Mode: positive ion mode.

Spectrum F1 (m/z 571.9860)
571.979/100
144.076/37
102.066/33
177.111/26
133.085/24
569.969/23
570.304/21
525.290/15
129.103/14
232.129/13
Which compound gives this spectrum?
Low-mass fragments fit 144.076 C5H10N3O2+, 129.103 C6H13N2O+. Elutes at 5.4 min.

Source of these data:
Sample origin: Homo sapiens
Acquired on: maXis
Method: aqueous extract, maXis
Material: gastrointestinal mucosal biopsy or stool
Data set: Human dataset
